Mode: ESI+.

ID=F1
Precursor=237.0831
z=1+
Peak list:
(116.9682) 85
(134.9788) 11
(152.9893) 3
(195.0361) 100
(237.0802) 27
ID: Likely calcium adduct ion: CaC8H21O3S+. Confidence 0.93. Elutes at 35.0 min.

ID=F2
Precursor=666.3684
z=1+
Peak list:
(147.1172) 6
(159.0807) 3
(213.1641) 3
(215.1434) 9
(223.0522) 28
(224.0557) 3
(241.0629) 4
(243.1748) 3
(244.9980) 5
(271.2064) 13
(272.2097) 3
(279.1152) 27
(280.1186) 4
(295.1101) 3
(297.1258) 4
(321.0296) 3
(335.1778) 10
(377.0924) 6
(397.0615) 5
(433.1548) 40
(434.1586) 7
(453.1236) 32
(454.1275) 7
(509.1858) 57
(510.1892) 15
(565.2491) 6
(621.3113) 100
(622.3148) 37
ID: Mass differences fit C2H7N to 621.3113. Small ions: 147.1172 C11H15+. Elutes at 33.4 min.

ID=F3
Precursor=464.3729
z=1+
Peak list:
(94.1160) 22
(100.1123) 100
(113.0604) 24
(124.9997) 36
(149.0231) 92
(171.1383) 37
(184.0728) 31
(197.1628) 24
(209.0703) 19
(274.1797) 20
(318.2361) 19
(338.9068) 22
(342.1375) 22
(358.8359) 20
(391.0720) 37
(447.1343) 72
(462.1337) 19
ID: Small ions: 171.1383 C10H19O2+, 113.0604 C6H9O2+, 100.1123 C6H14N+. Elutes at 34.3 min.

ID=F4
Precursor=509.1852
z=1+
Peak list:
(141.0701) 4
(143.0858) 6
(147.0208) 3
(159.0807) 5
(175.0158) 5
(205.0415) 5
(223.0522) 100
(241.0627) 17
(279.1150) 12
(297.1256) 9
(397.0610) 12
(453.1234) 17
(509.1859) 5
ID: Reads as metal adduct ion. Confidence 0.66. Elutes at 33.7 min.

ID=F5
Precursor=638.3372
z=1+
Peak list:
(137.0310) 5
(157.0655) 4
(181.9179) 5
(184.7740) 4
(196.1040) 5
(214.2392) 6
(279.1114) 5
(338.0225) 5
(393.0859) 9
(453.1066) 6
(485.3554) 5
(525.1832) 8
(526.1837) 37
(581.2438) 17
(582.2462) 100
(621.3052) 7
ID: Best ion formula, uncertain: C33H54NO7P2+. This ion alone may not settle the call. Much of the strong signal is not assigned to this ion. Elutes at 33.5 min.

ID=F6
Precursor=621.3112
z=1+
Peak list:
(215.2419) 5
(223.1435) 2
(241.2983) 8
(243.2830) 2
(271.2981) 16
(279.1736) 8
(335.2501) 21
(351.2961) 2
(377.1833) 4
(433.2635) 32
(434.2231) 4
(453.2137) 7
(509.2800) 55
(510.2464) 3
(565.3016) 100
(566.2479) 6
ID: Composition C33H51O7P2+; not identified further. This scan alone may not settle the call. Elutes at 33.5 min.

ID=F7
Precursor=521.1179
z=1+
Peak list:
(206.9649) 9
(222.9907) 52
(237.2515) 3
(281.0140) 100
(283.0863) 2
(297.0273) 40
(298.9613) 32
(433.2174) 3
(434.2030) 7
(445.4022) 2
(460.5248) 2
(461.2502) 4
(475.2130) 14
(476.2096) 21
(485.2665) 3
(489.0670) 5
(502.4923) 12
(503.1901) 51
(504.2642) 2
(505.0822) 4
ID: Reads as siloxane background ion. This scan alone may not settle the call. Confidence 0.93. Elutes at 34.2 min.

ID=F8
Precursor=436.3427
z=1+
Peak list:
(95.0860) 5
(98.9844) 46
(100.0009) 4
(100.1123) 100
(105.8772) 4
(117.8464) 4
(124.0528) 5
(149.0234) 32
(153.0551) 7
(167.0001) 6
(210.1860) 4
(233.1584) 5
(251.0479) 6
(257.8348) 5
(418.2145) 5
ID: Small ions: 153.0551 C8H9O3+, 100.1123 C6H14N+, 95.0860 C7H11+. Elutes at 33.4 min.

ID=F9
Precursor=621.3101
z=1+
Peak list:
(215.0970) 4
(241.1871) 8
(271.2063) 14 (C19H27O+)
(279.0816) 5 (C21H11O+)
(335.1738) 17 (C12H33O6P2+)
(433.1877) 15
(453.1362) 5
(509.2387) 39 (C30H39O3P2+)
(565.2864) 100 (C30H47O6P2+ (C3H4O lost))
ID: Likely formula C33H50O7P2 ([M+H]+, ion C33H51O7P2+). Likely class: Benzene and substituted derivatives. This scan alone may not settle the call. Confidence 0.89. Elutes at 34.4 min.
Structure candidates for C33H50O7P2 [M+H]+, most likely first: CC(C)(C)c1ccc(OP2OCC3(CO2)COP(=O)(Oc2ccc(C(C)(C)C)cc2C(C)(C)C)OC3)c(C(C)(C)C)c1 0.29 | CC(C)(C)c1ccc(OP2(=O)OCC3(CO2)COP(=O)(c2ccc(C(C)(C)C)cc2C(C)(C)C)OC3)c(C(C)(C)C)c1 (in silico) 0.03 | not listed 0.68

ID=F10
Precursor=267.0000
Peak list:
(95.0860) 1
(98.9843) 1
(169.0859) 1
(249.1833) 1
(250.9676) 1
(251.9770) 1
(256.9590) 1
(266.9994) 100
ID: Reads as inorganic or metal-containing ion. This scan alone may not settle the call. Confidence 0.78. Elutes at 34.9 min.

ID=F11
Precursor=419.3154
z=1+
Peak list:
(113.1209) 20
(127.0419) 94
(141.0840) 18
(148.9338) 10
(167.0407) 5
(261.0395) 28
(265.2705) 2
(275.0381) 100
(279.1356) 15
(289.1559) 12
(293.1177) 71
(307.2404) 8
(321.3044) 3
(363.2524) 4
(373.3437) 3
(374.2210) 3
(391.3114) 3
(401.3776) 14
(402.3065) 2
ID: Best ion formula, uncertain: C26H43O4+. This scan alone may not settle the call. Much of the strong signal is not assigned to this ion. Elutes at 34.3 min.

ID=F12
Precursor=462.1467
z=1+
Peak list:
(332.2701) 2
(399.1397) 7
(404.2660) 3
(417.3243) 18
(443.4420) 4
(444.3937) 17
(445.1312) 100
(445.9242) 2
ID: Reads as siloxane background ion. This scan alone may not settle the call. Confidence 0.93. Elutes at 33.3 min.

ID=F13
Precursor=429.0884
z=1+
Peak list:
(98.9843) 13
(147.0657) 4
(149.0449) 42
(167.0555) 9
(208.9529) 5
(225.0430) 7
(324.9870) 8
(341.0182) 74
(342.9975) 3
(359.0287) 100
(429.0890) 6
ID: Reads as siloxane background ion. Confidence 0.95. Elutes at 34.7 min.

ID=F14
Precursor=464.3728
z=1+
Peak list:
(122.8502) 16
(149.0233) 100 (C8H5O3+)
(205.0884) 22
(246.1990) 20 (C17H26O+•)
(269.2608) 15
(349.2834) 18
(410.1117) 17
(439.7961) 17
ID: Best ion formula, uncertain: C28H50NO4+. Likely class: Benzene and substituted derivatives. Confidence 0.82. Elutes at 35.3 min.
Structure candidates for C28H46O4 [M+NH4]+, most likely first: Didecyl phthalate, CCCCCCCCCCOC(=O)c1ccccc1C(=O)OCCCCCCCCCC 0.18 | not listed 0.82

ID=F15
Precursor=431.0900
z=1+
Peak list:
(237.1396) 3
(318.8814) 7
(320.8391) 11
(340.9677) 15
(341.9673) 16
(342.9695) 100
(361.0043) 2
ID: Reads as inorganic or metal-containing ion. Confidence 0.65. Elutes at 35.2 min.

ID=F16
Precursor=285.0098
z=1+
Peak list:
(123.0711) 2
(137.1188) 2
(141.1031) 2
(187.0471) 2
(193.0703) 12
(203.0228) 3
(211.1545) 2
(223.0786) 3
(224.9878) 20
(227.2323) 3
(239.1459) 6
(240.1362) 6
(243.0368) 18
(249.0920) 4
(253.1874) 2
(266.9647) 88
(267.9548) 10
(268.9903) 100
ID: Reads as inorganic or metal-containing ion. This scan alone may not settle the call. Confidence 0.78. Elutes at 35.2 min.

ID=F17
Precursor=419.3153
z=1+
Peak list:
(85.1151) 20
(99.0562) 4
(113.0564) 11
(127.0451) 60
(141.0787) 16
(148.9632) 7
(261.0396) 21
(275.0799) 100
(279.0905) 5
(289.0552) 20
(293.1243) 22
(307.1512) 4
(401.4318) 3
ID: Best ion formula, uncertain: C26H43O4+. This scan alone may not settle the call. Much of the strong signal is not assigned to this ion. Elutes at 35.3 min.

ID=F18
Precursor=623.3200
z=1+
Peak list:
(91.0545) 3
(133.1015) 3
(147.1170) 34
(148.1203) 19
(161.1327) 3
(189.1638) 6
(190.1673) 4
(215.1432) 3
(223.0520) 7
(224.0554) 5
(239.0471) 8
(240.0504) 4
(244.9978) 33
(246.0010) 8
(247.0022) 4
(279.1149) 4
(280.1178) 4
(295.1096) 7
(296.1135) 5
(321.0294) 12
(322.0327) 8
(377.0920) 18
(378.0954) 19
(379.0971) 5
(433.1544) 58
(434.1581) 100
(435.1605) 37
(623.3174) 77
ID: Best ion formula, uncertain: C33H51O7P2+. What was isolated is the M+2 isotope of that ion. Elutes at 33.5 min.

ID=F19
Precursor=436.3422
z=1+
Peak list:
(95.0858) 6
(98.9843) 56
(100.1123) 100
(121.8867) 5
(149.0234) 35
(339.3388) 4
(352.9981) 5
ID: Small ions: 100.1123 C6H14N+, 95.0858 C7H11+. Elutes at 34.4 min.

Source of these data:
Organism or sample type: Mus musculus
MS platform: LTQ Orbitrap Velos
Method: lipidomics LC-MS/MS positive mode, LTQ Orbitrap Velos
Time: 1 days
Material: lung
Dataset: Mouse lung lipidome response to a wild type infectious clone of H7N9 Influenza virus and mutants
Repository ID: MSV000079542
